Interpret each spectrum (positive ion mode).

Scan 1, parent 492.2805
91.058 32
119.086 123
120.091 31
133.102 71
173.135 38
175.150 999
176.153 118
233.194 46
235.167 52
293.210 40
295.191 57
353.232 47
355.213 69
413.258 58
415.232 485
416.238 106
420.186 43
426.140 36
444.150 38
Composition C23H42NO10+; not identified further. A better scan would help confirm this. tR 5.5 min.

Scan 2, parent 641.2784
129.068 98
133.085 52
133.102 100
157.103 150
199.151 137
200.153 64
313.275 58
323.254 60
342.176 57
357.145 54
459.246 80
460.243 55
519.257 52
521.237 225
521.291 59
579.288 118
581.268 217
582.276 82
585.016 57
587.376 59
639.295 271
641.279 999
Tentative composition C29H46NaO14+. A better scan would help confirm this. tR 5.3 min.

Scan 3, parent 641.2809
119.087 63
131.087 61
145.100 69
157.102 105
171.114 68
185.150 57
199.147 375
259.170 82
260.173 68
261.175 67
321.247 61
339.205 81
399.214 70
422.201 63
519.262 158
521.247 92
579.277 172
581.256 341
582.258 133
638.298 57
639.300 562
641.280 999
Tentative composition C29H46NaO14+. A better scan would help confirm this. (p = 0.64). tR 5.3 min.
Peaks: m/z 641.280 C29H46NaO14+ (precursor); m/z 581.256 C27H42NaO12+ (C2H4O2 lost); m/z 579.277 C28H44NaO11+ (CH2O3 lost); m/z 519.262 C21H43O14+ (C8H3Na lost); m/z 399.214 C22H32NaO5+; m/z 259.170 C17H23O2+; m/z 199.147 C15H19+; m/z 145.100 C11H13+

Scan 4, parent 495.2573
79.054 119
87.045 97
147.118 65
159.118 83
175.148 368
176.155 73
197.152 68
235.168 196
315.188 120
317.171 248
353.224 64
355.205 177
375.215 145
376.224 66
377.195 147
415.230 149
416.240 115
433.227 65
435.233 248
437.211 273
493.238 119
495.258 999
Tentative composition C24H40NaO9+. A better scan would help confirm this. (p = 0.80). tR 5.3 min.
Peaks: m/z 495.258 C24H40NaO9+ (precursor); m/z 437.211 C21H34NaO8+ (C3H6O lost); m/z 435.233 C22H36NaO7+ (C2H4O2 lost); m/z 416.240 C21H36O8+•; m/z 377.195 C21H29O6+ (C3H11NaO3 lost); m/z 376.224 C22H32O5+•; m/z 317.171 C17H26NaO4+ (C7H14O5 lost); m/z 235.168 C15H23O2+; m/z 197.152 C10H22NaO2+; m/z 176.155 C13H20+•; m/z 175.148 C13H19+; m/z 87.045 C4H7O2+; m/z 79.054 C6H7+

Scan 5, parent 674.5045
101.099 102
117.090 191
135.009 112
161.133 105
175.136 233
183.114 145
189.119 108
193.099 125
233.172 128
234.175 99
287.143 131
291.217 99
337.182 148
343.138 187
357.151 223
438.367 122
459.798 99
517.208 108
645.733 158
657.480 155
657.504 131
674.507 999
Tentative composition C33H72NO12+. A better scan would help confirm this. tR 5.3 min.

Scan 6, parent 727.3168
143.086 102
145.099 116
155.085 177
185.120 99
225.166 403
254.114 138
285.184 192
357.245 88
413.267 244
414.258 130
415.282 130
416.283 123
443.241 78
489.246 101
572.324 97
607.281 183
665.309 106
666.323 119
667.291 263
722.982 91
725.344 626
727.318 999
Tentative composition C33H52NaO16+. A better scan would help confirm this. tR 5.4 min.

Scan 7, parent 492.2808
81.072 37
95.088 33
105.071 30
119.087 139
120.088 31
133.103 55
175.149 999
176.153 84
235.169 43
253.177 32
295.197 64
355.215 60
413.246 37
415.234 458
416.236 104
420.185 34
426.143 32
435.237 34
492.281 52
Likely formula C23H38O10 ([M+NH4]+, ion C23H42NO10+). A better scan would help confirm this. (p = 0.86). tR 5.4 min.
Peaks: m/z 492.281 C23H42NO10+ (precursor); m/z 415.234 C21H35O8+ (C2H7NO2 lost); m/z 235.169 C15H23O2+; m/z 175.149 C13H19+

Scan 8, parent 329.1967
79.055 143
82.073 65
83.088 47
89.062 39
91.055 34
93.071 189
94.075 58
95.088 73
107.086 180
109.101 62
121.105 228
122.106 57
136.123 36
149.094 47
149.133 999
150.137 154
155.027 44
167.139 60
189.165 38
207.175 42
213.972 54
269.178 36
Likely formula C17H28O6 ([M+H]+, ion C17H29O6+). A better scan would help confirm this. (p = 0.88). tR 5.3 min.
Peaks: m/z 207.175 C14H23O+ (C3H6O5 lost); m/z 149.133 C11H17+ (C6H12O6 lost); m/z 109.101 C8H13+; m/z 107.086 C8H11+

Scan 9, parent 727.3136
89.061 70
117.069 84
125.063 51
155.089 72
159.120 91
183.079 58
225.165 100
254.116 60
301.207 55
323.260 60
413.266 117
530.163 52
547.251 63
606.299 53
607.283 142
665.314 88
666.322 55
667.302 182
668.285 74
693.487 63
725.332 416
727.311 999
Tentative composition C33H52NaO16+. A better scan would help confirm this. tR 5.5 min.

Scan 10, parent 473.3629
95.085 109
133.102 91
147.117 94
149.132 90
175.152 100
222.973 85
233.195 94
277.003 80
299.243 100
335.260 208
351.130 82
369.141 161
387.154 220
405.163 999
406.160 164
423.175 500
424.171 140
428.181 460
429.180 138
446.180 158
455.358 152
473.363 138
Tentative composition C30H49O4+. Much of the strong signal is not assigned to this ion. tR 5.3 min.

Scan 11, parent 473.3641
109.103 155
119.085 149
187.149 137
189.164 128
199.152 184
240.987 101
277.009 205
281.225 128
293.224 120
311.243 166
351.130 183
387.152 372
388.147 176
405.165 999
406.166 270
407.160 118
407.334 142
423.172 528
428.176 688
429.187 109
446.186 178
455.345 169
Tentative composition C30H49O4+. A better scan would help confirm this. Much of the strong signal is not assigned to this ion. tR 5.3 min.

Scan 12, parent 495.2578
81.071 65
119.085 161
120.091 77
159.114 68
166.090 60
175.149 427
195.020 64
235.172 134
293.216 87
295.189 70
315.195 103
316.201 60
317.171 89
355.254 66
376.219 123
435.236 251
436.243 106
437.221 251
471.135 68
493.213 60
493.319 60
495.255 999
Tentative composition C24H40NaO9+. A better scan would help confirm this. tR 5.4 min.

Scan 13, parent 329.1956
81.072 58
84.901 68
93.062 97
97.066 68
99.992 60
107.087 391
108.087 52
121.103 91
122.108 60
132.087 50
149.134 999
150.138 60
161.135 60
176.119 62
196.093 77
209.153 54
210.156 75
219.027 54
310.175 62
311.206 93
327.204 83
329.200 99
Composition C17H29O6+; not identified further. A better scan would help confirm this. tR 5.3 min.

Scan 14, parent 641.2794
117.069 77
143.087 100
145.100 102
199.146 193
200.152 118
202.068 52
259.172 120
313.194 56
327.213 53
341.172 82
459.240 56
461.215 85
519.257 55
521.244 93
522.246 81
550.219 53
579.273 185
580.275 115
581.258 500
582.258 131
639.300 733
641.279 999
Tentative composition C29H46NaO14+. A better scan would help confirm this. (p = 0.68). tR 5.3 min.
Peaks: m/z 641.279 C29H46NaO14+ (precursor); m/z 580.275 C26H44O14+•; m/z 579.273 C28H44NaO11+ (CH2O3 lost); m/z 461.215 C23H34NaO8+ (C6H12O6 lost); m/z 459.240 C19H39O12+ (C10H7NaO2 lost); m/z 341.172 C19H26NaO4+; m/z 327.213 C16H32NaO5+; m/z 313.194 C24H25+; m/z 117.069 C9H9+

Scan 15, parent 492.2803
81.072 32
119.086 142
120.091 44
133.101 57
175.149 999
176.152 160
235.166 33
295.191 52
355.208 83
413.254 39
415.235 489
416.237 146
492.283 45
Likely formula C23H38O10 ([M+NH4]+, ion C23H42NO10+). A better scan would help confirm this. (p = 0.87). tR 5.4 min.
Peaks: m/z 492.283 C23H42NO10+ (precursor); m/z 295.191 C17H27O4+ (C6H15NO6 lost); m/z 175.149 C13H19+

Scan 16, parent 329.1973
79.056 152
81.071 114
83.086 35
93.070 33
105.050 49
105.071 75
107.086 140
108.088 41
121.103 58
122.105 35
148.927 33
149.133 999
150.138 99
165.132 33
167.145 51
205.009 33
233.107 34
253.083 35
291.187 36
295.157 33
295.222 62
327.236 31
Likely formula C17H28O6 ([M+H]+, ion C17H29O6+). A better scan would help confirm this. (p = 0.86). tR 5.3 min.
Peaks: m/z 149.133 C11H17+ (C6H12O6 lost); m/z 107.086 C8H11+; m/z 81.071 C6H9+

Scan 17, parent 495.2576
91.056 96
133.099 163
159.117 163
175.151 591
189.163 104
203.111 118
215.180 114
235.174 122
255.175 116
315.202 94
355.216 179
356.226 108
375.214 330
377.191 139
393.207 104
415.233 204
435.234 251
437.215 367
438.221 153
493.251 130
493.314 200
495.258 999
Tentative composition C24H40NaO9+. A better scan would help confirm this. tR 5.4 min.

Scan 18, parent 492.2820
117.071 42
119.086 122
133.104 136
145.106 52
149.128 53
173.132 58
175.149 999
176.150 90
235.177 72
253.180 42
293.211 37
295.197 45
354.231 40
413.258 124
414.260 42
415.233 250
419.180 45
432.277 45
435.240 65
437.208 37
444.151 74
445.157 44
Composition C23H42NO10+; not identified further. A better scan would help confirm this. tR 5.4 min.

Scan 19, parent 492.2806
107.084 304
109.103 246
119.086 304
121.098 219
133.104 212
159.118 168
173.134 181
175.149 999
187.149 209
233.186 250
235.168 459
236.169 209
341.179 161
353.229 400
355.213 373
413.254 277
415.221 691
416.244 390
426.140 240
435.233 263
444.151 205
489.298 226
Composition C23H42NO10+; not identified further. A better scan would help confirm this. tR 5.3 min.

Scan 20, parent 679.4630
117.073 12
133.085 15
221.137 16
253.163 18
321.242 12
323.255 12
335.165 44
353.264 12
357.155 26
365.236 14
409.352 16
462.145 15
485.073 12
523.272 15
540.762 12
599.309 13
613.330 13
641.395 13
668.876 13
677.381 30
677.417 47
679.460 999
Tentative composition C33H68NaO12+. Another ion of the same compound would help confirm this. tR 5.3 min.

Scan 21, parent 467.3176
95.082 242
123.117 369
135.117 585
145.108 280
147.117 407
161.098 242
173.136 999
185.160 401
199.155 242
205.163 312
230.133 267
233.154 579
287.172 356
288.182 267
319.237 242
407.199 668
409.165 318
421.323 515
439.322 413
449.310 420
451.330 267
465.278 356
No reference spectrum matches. No formula scored well. Mass differences fit CO to 439.322. Small ions: 147.117 C11H15+, 135.117 C10H15+, 123.117 C9H15+. tR 5.3 min.

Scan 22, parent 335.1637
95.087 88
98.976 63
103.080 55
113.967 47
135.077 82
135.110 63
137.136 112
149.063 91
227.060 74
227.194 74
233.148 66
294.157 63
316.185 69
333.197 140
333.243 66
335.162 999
Tentative composition C20H24NaO3+. Another ion of the same compound would help confirm this. tR 5.4 min.

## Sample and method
Sample origin: Homo sapiens
Mass spectrometer: maXis impact HD
Preparation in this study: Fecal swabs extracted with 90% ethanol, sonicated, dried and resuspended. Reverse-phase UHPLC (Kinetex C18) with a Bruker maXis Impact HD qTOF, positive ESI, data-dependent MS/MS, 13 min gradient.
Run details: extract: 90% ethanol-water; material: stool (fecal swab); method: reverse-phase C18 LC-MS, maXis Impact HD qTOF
Data set: American Gut Phase 1 - Metabolomics
Tags: human, stool, fecal, metabolome
Accession: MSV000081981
